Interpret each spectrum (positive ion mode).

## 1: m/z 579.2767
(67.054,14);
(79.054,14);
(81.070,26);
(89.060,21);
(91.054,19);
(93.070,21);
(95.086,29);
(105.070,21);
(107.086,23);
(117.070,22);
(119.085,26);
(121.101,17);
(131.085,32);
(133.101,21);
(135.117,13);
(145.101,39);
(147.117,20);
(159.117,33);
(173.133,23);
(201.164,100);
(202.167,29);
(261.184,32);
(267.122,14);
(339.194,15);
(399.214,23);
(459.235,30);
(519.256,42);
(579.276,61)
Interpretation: Best ion formula, uncertain: C28H44NaO11+. RT = 5.7 min.
Fragment ions: 67.054 C5H7+; 79.054 C6H7+; 81.070 C6H9+; 89.060 C4H9O2+; 91.054 C7H7+; 93.070 C7H9+; 95.086 C7H11+; 105.070 C8H9+; 107.086 C8H11+; 117.070 C9H9+; 119.085 C9H11+; 121.101 C9H13+; 131.085 C10H11+; 135.117 C10H15+; 145.101 C11H13+; 147.117 C11H15+; 159.117 C12H15+; 173.133 C13H17+; 201.164 C15H21+; 261.184 C17H25O2+; 267.122 C14H19O5+; 339.194 C20H28NaO3+; 399.214 C22H32NaO5+; 459.235 C24H36NaO7+; 519.256 C26H40NaO9+; 579.276 C28H44NaO11+ (precursor)

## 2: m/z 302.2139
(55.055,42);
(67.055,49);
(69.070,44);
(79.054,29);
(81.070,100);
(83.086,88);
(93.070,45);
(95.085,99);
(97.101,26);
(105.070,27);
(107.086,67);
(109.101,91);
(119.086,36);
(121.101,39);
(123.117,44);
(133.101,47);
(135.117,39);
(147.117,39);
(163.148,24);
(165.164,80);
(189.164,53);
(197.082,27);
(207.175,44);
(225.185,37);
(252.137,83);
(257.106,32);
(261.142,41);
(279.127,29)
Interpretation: Tentative formulas, best first: C16H32NO2S+ (90% of fragment height). The first would be C16H31NO2S as [M+H]+. Under C16H32NO2S+: peaks explained: 225.185 C14H25O2+, 207.175 C14H23O+, 189.164 C14H21+, 165.164 C12H21+, 163.148 C12H19+, 147.117 C11H15+, 135.117 C10H15+, 123.117 C9H15+, 121.101 C9H13+, 119.086 C9H11+, 109.101 C8H13+, 107.086 C8H11+, 105.070 C8H9+, 97.101 C7H13+, 95.085 C7H11+, 93.070 C7H9+, 83.086 C6H11+, 81.070 C6H9+, 79.054 C6H7+, 69.070 C5H9+, 67.055 C5H7+, 55.055 C4H7+. RT = 5.7 min

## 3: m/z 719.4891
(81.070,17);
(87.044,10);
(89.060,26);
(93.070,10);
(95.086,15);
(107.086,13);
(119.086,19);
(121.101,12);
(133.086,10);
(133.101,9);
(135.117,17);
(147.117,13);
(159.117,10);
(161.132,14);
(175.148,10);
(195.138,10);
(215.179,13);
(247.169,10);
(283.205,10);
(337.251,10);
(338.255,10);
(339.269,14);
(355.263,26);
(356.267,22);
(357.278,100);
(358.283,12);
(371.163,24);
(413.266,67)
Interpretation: Low-mass fragments fit 161.132 C12H17+, 159.117 C12H15+, 147.117 C11H15+, 135.117 C10H15+, 121.101 C9H13+, 119.086 C9H11+, 107.086 C8H11+, 95.086 C7H11+, 93.070 C7H9+, 89.060 C4H9O2+, 87.044 C4H7O2+, 81.070 C6H9+. RT = 5.7 min

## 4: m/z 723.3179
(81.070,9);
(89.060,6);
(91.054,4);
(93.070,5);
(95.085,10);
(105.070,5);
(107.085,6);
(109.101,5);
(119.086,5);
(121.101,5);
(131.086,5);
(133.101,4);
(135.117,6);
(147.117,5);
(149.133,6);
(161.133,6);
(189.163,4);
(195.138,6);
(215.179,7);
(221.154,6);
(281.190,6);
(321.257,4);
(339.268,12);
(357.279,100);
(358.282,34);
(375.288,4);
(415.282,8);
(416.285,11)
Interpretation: Likely formula C34H52O15 ([M+Na]+, ion C34H52NaO15+). Another ion of the same compound would help confirm this. RT = 5.7 min.
Fragment ions: 81.070 C6H9+; 89.060 C4H9O2+; 91.054 C7H7+; 93.070 C7H9+; 95.085 C7H11+; 105.070 C8H9+; 107.085 C8H11+; 109.101 C8H13+; 119.086 C9H11+; 121.101 C9H13+; 131.086 C10H11+; 135.117 C10H15+; 147.117 C11H15+; 149.133 C11H17+; 161.133 C12H17+; 189.163 C14H21+; 195.138 C12H19O2+; 215.179 C16H23+; 221.154 C14H21O2+; 281.190 C20H25O+; 321.257 C24H33+; 339.268 C24H35O+; 357.279 C24H37O2+

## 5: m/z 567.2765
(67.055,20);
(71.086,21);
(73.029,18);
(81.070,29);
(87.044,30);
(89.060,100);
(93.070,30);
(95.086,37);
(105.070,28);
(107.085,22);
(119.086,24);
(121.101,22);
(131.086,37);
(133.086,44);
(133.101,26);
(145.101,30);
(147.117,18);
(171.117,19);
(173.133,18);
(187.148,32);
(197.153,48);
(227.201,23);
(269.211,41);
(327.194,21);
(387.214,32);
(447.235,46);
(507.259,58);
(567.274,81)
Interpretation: Likely formula C27H44O11 ([M+Na]+, ion C27H44NaO11+). Another ion of the same compound would help confirm this. RT = 5.7 min.
Fragment ions: 67.055 C5H7+; 71.086 C5H11+; 73.029 C3H5O2+; 81.070 C6H9+; 87.044 C4H7O2+; 89.060 C4H9O2+; 93.070 C7H9+; 95.086 C7H11+; 105.070 C8H9+; 107.085 C8H11+; 119.086 C9H11+; 121.101 C9H13+; 131.086 C10H11+; 145.101 C11H13+; 147.117 C11H15+; 171.117 C13H15+; 173.133 C13H17+; 187.148 C14H19+; 197.153 C12H21O2+; 227.201 C14H27O2+; 269.211 C16H29O3+; 327.194 C19H28NaO3+; 387.214 C21H32NaO5+; 567.274 C27H44NaO11+ (precursor)

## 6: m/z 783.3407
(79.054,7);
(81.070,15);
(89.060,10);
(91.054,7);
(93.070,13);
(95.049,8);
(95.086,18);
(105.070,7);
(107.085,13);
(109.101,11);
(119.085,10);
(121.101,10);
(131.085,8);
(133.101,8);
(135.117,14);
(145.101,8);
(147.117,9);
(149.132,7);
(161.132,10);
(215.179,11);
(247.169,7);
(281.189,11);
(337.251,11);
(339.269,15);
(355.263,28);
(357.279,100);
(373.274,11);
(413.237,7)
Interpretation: Low-mass fragments fit 161.132 C12H17+, 149.132 C11H17+, 147.117 C11H15+, 145.101 C11H13+, 135.117 C10H15+, 131.085 C10H11+, 121.101 C9H13+, 119.085 C9H11+, 109.101 C8H13+, 107.085 C8H11+, 105.070 C8H9+, 95.086 C7H11+, 93.070 C7H9+, 91.054 C7H7+, 89.060 C4H9O2+, 81.070 C6H9+, 79.054 C6H7+. RT = 5.7 min

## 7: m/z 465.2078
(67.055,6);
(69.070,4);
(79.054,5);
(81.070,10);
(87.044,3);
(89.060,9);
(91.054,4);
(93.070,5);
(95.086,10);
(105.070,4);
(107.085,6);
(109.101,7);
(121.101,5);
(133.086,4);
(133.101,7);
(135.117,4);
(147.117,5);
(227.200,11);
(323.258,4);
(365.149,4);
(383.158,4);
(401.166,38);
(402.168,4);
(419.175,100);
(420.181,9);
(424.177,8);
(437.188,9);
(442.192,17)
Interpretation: Low-mass fragments fit 147.117 C11H15+, 121.101 C9H13+, 109.101 C8H13+, 107.085 C8H11+, 95.086 C7H11+, 89.060 C4H9O2+, 81.070 C6H9+, 79.054 C6H7+, 67.055 C5H7+. RT = 5.7 min

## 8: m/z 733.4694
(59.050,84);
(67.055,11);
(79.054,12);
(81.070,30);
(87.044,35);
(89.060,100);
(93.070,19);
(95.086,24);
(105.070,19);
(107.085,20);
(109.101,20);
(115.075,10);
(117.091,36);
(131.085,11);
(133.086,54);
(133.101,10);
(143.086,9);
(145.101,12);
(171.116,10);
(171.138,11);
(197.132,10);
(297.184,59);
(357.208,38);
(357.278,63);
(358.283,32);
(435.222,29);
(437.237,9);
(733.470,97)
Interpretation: Low-mass fragments fit 171.138 C10H19O2+, 171.116 C13H15+, 145.101 C11H13+, 143.086 C11H11+, 131.085 C10H11+, 109.101 C8H13+, 107.085 C8H11+, 105.070 C8H9+, 95.086 C7H11+, 93.070 C7H9+, 89.060 C4H9O2+, 87.044 C4H7O2+, 81.070 C6H9+, 79.054 C6H7+, 67.055 C5H7+, 59.050 C3H7O+. Tentative formulas, best first: C38H69O13+ (95% of fragment height). RT = 5.7 min

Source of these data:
Source: Homo sapiens
MS platform: Q Exactive
Study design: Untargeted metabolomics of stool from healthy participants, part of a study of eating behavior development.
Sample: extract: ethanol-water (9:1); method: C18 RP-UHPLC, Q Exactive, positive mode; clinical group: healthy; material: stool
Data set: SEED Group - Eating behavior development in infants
Tags: Metabolomics
